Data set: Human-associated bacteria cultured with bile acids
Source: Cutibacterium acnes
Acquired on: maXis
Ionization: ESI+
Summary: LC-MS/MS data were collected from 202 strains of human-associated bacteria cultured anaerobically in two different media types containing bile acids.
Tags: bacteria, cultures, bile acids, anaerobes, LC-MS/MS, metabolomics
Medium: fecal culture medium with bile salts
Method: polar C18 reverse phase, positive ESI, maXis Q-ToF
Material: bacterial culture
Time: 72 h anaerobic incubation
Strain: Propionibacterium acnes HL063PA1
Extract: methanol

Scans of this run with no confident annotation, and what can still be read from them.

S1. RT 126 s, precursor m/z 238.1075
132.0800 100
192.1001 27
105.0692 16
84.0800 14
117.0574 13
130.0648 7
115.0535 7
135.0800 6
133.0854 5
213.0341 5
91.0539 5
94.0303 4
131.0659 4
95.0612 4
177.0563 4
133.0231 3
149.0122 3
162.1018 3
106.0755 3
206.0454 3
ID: Tentatively 2-[(2-methoxyacetyl)amino]-3-phenylpropanoic acid, COCC(=O)NC(Cc1ccccc1)C(=O)O or a related isomer (C12H15NO4, [M+H]+).
Peak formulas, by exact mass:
  84.0800 = C5H10N+
  91.0539 = C7H7+
  105.0692 = C8H9+
  115.0535 = C9H7+
  117.0574 = C8H7N+•
  130.0648 = C9H8N+
  132.0800 = C9H10N+
  135.0800 = C9H11O+
Candidates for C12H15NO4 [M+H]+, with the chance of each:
  2-[(2-methoxyacetyl)amino]-3-phenylpropanoic acid, COCC(=O)NC(Cc1ccccc1)C(=O)O 34%
  N-lactoyl-phenylalanine, CC(O)C(=O)NC(Cc1ccccc1)C(=O)O 5%
  none of these 61%

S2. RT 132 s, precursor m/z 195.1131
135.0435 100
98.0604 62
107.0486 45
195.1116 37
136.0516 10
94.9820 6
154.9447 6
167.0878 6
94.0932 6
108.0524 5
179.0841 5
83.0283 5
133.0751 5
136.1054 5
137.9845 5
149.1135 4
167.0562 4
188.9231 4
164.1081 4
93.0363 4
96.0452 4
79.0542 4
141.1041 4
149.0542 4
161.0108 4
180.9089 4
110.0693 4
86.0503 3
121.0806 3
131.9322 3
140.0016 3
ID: Ion formula C10H15N2O2+; adduct and structure open. A better scan would help confirm this.
Peak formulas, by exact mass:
  98.0604 = C5H8NO+ (C5H7NO lost)
  107.0486 = C7H7O+ (C3H8N2O lost)
  133.0751 = C8H9N2+ (C2H6O2 lost)
  135.0435 = C8H7O2+ (C2H8N2 lost)
  195.1116 = C10H15N2O2+ (precursor)

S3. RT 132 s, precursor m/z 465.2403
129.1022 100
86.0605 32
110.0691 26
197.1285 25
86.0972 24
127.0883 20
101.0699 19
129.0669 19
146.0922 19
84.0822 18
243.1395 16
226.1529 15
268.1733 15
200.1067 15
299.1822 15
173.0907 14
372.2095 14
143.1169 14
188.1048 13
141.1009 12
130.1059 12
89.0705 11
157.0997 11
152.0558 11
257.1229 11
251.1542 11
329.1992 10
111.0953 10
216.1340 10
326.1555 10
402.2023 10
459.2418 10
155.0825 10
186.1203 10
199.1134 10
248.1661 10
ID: Small ions: 146.0922 C5H12N3O2+, 129.1022 C6H13N2O+, 89.0705 C3H9N2O+, 86.0605 C4H8NO+. No confident formula. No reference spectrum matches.

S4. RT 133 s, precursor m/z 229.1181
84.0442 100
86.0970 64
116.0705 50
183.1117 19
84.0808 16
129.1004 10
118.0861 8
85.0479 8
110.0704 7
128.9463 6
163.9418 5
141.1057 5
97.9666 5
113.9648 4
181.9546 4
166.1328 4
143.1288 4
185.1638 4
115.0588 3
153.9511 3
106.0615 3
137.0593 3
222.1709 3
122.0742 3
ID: Ion formula C10H17N2O4+; adduct and structure open. Likely class: Carboxylic acids and derivatives. A better scan would help confirm this.
Peak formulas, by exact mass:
  84.0442 = C4H6NO+
  84.0808 = C5H10N+
  86.0970 = C5H12N+
  116.0705 = C5H10NO2+
  118.0861 = C5H12NO2+
Candidates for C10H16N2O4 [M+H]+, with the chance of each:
  3-(3,6-dioxo-5-propan-2-ylpiperazin-2-yl)propanoic acid, CC(C)C1NC(=O)C(CCC(=O)O)NC1=O 17%
  Pyroglutamylvaline, CC(C)C(NC(=O)C1CCC(=O)N1)C(=O)O 12%
  none of these 71%

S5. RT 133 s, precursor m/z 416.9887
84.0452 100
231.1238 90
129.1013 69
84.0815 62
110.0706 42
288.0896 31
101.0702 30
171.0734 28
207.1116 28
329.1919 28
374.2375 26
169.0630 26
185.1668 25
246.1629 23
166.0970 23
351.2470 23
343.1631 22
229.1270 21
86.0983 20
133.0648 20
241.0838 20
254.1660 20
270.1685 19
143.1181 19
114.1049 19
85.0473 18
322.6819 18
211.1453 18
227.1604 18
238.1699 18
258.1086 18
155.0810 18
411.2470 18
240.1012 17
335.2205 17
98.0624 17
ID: Small ions: 166.0970 C8H12N3O+, 143.1181 C7H15N2O+, 110.0706 C5H8N3+, 101.0702 C4H9N2O+, 84.0815 C5H10N+. No confident formula. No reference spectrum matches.

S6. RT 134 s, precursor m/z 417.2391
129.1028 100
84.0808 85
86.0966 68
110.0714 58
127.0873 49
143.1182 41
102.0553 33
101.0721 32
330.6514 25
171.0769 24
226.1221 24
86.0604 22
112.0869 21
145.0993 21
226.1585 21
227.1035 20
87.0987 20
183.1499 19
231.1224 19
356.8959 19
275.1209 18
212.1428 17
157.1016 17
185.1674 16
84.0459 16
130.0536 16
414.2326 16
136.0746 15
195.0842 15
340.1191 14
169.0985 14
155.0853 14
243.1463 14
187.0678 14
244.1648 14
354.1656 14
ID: Small ions: 157.1016 C12H13+, 155.0853 C12H11+, 143.1182 C7H15N2O+, 129.1028 C6H13N2O+, 127.0873 C6H11N2O+, 112.0869 C5H10N3+, 110.0714 C5H8N3+, 102.0553 C4H8NO2+, 86.0966 C5H12N+, 86.0604 C4H8NO+, 84.0808 C5H10N+. No confident formula. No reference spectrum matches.

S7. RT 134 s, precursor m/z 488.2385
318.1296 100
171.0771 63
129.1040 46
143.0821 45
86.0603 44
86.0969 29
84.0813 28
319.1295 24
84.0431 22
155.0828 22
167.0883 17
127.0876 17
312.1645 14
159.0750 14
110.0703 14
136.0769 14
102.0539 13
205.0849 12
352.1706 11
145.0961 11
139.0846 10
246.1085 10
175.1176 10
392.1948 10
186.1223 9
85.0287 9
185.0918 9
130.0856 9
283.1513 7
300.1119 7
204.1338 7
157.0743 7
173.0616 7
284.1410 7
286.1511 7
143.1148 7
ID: Small ions: 86.0969 C5H12N+, 86.0603 C4H8NO+, 85.0287 C4H5O2+, 84.0813 C5H10N+. No confident formula. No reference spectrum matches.

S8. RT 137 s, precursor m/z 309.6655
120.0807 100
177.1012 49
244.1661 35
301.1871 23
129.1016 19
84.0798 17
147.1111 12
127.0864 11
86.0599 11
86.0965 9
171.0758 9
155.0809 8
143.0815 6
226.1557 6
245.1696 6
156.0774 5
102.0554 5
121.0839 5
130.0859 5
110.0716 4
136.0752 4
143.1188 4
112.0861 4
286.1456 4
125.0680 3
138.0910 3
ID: Small ions: 102.0554 C4H8NO2+, 86.0965 C5H12N+, 86.0599 C4H8NO+. No confident formula. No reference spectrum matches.

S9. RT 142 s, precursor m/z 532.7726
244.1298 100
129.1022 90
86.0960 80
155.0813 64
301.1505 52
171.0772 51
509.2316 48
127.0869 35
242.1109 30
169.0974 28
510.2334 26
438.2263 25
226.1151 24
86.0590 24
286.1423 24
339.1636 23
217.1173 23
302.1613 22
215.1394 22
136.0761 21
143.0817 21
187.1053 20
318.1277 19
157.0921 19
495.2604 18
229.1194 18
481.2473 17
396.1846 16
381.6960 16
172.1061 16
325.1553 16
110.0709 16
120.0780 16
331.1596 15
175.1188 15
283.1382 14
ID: Small ions: 169.0974 C8H13N2O2+, 155.0813 C7H11N2O2+, 143.0817 C6H11N2O2+, 136.0761 C8H10NO+, 129.1022 C6H13N2O+, 127.0869 C6H11N2O+, 110.0709 C5H8N3+, 86.0960 C5H12N+. No confident formula. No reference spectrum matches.

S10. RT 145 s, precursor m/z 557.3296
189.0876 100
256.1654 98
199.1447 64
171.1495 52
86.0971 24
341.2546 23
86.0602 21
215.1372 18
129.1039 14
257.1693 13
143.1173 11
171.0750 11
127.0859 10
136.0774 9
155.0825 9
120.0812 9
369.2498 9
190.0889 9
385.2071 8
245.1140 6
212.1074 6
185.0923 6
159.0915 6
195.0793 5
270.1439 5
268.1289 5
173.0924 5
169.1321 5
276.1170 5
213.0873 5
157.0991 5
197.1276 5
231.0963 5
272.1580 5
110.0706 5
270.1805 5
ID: Likely formula C25H44N6O8 ([M+H]+, ion C25H45N6O8+).
Peak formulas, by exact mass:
  86.0602 = C4H8NO+
  86.0971 = C5H12N+
  110.0706 = C5H8N3+
  120.0812 = C8H10N+
  127.0859 = C6H11N2O+
  143.1173 = C7H15N2O+
  159.0915 = C10H11N2+
  171.0750 = C5H9N5O2+•
  171.1495 = C9H19N2O+
  173.0924 = C7H13N2O3+
  185.0923 = C8H13N2O3+
  197.1276 = C10H17N2O2+
  199.1447 = C10H19N2O2+
  212.1074 = C14H14NO+
  256.1654 = C12H22N3O3+
  268.1289 = C12H18N3O4+
  270.1439 = C12H20N3O4+
  270.1805 = C13H24N3O3+
  341.2546 = C17H33N4O3+
  385.2071 = C17H29N4O6+

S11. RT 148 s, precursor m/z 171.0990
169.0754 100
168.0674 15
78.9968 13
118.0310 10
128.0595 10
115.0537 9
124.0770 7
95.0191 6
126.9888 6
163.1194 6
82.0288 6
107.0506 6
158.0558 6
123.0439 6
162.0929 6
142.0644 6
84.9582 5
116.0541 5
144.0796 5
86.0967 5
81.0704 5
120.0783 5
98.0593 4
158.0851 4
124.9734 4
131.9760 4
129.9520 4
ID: No confident formula. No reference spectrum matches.

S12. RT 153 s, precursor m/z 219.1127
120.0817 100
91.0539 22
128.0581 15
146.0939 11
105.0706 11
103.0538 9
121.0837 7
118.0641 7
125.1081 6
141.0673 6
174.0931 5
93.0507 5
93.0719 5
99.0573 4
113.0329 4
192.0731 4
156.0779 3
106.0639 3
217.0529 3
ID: Likely formula C12H14N2O2 ([M+H]+, ion C12H15N2O2+). A better scan would help confirm this.
Peak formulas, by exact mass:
  91.0539 = C7H7+
  103.0538 = C8H7+
  105.0706 = C8H9+
  120.0817 = C8H10N+ (C4H5NO2 lost)
Candidates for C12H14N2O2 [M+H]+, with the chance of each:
  Cyclo(L-Phe-Ala), CC1NC(=O)C(Cc2ccccc2)NC1=O 47%
  none of these 53%

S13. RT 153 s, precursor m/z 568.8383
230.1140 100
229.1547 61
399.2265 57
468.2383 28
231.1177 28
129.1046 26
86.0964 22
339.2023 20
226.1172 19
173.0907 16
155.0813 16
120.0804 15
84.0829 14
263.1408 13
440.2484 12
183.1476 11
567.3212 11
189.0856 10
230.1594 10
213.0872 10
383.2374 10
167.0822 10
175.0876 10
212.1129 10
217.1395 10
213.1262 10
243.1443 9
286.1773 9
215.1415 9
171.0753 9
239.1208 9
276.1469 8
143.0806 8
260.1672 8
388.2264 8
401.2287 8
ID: Small ions: 155.0813 C7H11N2O2+, 120.0804 C8H10N+, 86.0964 C5H12N+. No confident formula. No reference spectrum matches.

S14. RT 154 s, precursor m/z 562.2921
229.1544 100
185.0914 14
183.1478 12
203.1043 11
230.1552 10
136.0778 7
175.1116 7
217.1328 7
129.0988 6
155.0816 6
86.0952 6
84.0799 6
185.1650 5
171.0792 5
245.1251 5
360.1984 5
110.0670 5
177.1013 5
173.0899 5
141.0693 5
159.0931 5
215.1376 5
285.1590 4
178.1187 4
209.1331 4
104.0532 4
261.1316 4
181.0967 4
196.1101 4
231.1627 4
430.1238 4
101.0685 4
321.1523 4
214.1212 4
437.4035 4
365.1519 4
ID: Likely formula C24H43N5O8S ([M+H]+, ion C24H44N5O8S+). A better scan would help confirm this.
Peak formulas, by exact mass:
  84.0799 = C5H10N+
  104.0532 = C4H10NS+
  141.0693 = C11H9+
  155.0816 = C7H11N2O2+
  175.1116 = C12H15O+
  178.1187 = C6H16N3O3+
  185.0914 = C8H13N2O3+
  185.1650 = C10H21N2O+
  209.1331 = C16H17+
  217.1328 = C13H17N2O+
  229.1544 = C11H21N2O3+
  245.1251 = C9H17N4O4+
  360.1984 = C21H30NO2S+

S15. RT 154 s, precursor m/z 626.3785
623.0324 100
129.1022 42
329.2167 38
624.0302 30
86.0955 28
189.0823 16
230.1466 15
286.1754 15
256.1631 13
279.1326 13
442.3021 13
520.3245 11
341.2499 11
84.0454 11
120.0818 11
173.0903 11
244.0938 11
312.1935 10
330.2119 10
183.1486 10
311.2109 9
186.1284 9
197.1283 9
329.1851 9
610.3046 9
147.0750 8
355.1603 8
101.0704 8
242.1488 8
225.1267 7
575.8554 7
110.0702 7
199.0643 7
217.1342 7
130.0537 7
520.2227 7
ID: Small ions: 129.1022 C6H13N2O+, 101.0704 C4H9N2O+. No confident formula. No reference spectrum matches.

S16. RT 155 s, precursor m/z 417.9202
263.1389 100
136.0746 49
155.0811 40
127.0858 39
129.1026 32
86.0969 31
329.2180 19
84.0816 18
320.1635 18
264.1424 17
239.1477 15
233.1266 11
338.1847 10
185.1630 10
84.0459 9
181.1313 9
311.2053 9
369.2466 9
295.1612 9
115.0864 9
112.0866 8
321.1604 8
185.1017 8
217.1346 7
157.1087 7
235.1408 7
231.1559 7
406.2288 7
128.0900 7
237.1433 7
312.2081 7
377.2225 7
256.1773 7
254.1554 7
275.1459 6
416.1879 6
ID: Small ions: 129.1026 C6H13N2O+, 115.0864 C5H11N2O+, 112.0866 C5H10N3+, 86.0969 C5H12N+. No confident formula. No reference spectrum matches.
